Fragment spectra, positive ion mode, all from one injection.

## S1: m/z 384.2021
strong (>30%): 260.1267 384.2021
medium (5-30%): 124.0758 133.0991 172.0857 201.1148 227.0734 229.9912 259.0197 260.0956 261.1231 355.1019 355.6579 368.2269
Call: No annotation. Elutes at 2.9 min.

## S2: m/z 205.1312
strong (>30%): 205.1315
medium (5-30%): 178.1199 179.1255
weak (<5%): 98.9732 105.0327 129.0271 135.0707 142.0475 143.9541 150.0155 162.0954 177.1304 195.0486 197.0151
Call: Ion formula C10H18N2NaO+; adduct and structure open. A better scan would help confirm this. Estimated probability 0.92. Elutes at 3.0 min.
Assigned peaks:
  m/z 105.0327 C7H5O+
  m/z 178.1199 C9H17NNaO+ (HCN lost)
  m/z 205.1315 C10H18N2NaO+ (precursor)

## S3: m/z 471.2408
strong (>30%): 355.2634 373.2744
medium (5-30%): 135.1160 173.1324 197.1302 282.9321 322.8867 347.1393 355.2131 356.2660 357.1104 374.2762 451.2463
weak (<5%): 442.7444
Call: Ion formula probably C24H39O7S+. Elutes at 3.0 min.

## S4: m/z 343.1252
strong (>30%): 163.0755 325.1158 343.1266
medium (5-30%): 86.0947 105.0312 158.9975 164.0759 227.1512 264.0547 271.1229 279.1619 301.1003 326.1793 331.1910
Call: C16H20N2NaO5+; most likely C16H20N2O5 as [M+Na]+. No structure assigned. Another ion of the same compound would help confirm this. Estimated probability 0.71. Elutes at 3.0 min.
Assigned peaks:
  m/z 105.0312 C5H6NaO+
  m/z 163.0755 C10H11O2+
  m/z 227.1512 C13H20N2Na+
  m/z 325.1158 C16H18N2NaO4+ (H2O lost)
  m/z 343.1266 C16H20N2NaO5+ (precursor)

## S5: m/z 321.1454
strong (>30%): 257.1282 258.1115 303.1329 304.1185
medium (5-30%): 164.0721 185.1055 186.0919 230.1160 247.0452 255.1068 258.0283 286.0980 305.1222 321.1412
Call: C16H21N2O5+; most likely C16H20N2O5 as [M+H]+. No structure assigned. Estimated probability 0.76. Elutes at 3.0 min.
Assigned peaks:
  m/z 186.0919 C12H12NO+
  m/z 230.1160 C14H16NO2+ (C2H5NO3 lost)
  m/z 257.1282 C15H17N2O2+ (CH2O2 + H2O lost)
  m/z 258.1115 C15H16NO3+ (CH5NO2 lost)
  m/z 303.1329 C16H19N2O4+ (H2O lost)
  m/z 304.1185 C16H18NO5+ (NH3 lost)
  m/z 321.1412 C16H21N2O5+ (precursor)

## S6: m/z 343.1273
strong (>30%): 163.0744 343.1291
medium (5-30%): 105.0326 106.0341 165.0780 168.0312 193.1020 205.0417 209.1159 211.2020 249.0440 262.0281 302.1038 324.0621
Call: Ion formula probably C16H20N2NaO5+. Another ion of the same compound would help confirm this. Estimated probability 0.75. Elutes at 3.0 min.
Assigned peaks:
  m/z 105.0326 C7H5O+
  m/z 163.0744 C10H11O2+
  m/z 193.1020 C15H13+
  m/z 302.1038 C16H16NO5+ (H4NNa lost)
  m/z 343.1291 C16H20N2NaO5+ (precursor)

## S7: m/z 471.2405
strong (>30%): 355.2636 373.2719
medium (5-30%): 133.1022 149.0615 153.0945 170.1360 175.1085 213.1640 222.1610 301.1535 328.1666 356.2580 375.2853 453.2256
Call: C24H39O7S+; most likely C24H38O7S as [M+H]+. No structure assigned. Elutes at 3.0 min.

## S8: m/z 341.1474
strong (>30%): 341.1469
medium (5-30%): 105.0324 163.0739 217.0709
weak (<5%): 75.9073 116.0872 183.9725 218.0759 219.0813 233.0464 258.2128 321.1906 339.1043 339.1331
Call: Ion formula probably C17H22N2NaO4+. A better scan would help confirm this. Estimated probability 0.82. Elutes at 3.2 min.
Assigned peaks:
  m/z 163.0739 C8H12NaO2+
  m/z 219.0813 C16H11O+
  m/z 341.1469 C17H22N2NaO4+ (precursor)

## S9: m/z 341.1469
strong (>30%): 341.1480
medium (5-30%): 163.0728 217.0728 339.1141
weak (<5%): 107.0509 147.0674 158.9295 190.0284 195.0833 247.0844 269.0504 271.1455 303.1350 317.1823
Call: Ion formula probably C17H22N2NaO4+. A better scan would help confirm this. Elutes at 3.2 min.

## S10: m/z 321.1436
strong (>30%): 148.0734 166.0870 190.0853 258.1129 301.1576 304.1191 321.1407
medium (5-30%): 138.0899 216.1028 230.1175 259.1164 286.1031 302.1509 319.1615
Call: Formula candidates: C16H21N2O5+ (score 0.76, explains 64%). If C16H21N2O5+: fragments: 304.1191 C16H18NO5+, 258.1129 C15H16NO3+, 230.1175 C14H16NO2+, 216.1028 C13H14NO2+, 190.0853 C11H12NO2+, 166.0870 C9H12NO2+. Elutes at 3.2 min.

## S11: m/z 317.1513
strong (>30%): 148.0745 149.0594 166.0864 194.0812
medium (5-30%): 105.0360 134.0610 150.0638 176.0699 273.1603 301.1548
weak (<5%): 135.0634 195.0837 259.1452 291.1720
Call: Ion formula probably C17H21N2O4+. A better scan would help confirm this. Estimated probability 0.84. Elutes at 3.3 min.
Assigned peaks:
  m/z 134.0610 C8H8NO+
  m/z 148.0745 C9H10NO+
  m/z 149.0594 C9H9O2+
  m/z 166.0864 C9H12NO2+
  m/z 176.0699 C10H10NO2+
  m/z 194.0812 C10H12NO3+
  m/z 259.1452 C15H19N2O2+ (C2H2O2 lost)
  m/z 273.1603 C16H21N2O2+ (CO2 lost)

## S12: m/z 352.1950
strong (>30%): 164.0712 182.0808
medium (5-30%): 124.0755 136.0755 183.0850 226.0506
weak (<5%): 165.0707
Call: Formula candidates: C19H30NO3S+ (score 0.66, explains 71%); C15H30NO8+ (score 0.19, explains 68%). The first would be C19H29NO3S as [M+H]+. If C19H30NO3S+: main product ions: 182.0808 C9H12NO3+, 165.0707 C13H9+, 164.0712 C9H10NO2+, 136.0755 C8H10NO+, 124.0755 C7H10NO+. Elutes at 3.3 min.

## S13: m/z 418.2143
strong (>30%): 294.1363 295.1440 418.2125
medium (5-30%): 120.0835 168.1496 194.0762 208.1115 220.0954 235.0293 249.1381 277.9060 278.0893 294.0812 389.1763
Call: Ion formula probably C25H28N3O3+. A better scan would help confirm this. Estimated probability 0.72. Elutes at 3.4 min.
Assigned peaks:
  m/z 168.1496 C9H18N3+
  m/z 208.1115 C15H14N+
  m/z 220.0954 C12H14NO3+
  m/z 249.1381 C17H17N2+
  m/z 295.1440 C18H19N2O2+
  m/z 418.2125 C25H28N3O3+ (precursor)

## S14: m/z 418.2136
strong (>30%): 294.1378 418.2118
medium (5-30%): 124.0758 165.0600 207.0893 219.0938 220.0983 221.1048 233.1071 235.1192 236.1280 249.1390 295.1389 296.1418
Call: Ion formula probably C25H28N3O3+. A better scan would help confirm this. Estimated probability 0.80. Elutes at 3.4 min.
Ranked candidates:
  0.09 Milveterol, O=CNc1cc(C(O)CNCCc2ccc(NCC(O)c3ccccc3)cc2)ccc1O as [M+H-H2O]+
  0.03 CCc1cc(C(=O)OOCc2ccccc2)c(C)nc1-c1ccc2c(ccn2C)c1 as [M+NH4]+
  0.88 none of these
Assigned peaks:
  m/z 124.0758 C7H10NO+
  m/z 220.0983 C12H14NO3+
  m/z 233.1071 C16H13N2+
  m/z 236.1280 C13H18NO3+
  m/z 249.1390 C17H17N2+
  m/z 418.2118 C25H28N3O3+ (precursor)

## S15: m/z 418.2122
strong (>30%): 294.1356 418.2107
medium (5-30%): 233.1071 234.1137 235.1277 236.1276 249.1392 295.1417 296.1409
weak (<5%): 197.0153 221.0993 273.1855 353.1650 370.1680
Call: C25H28N3O3+; most likely C25H27N3O3 as [M+H]+. No structure assigned. A better scan would help confirm this. Estimated probability 0.71. Elutes at 3.4 min.
Assigned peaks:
  m/z 233.1071 C16H13N2+
  m/z 234.1137 C13H16NO3+
  m/z 236.1276 C13H18NO3+
  m/z 249.1392 C17H17N2+
  m/z 353.1650 C24H21N2O+ (CH7NO2 lost)
  m/z 418.2107 C25H28N3O3+ (precursor)

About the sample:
Organism or sample type: Homo sapiens
Instrument: impact
Preparation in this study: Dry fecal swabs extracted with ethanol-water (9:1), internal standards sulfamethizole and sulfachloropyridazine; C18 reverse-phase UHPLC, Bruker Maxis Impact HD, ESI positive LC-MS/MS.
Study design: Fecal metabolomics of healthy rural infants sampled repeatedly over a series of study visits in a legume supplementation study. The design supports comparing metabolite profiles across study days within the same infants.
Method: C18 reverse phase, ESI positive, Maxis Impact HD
Time: day 24
Clinical group: healthy
Extract: ethanol-water (9:1)
Material: feces
Study: Malawi Legume Study
Keywords: Stool, metabolomics
Accession: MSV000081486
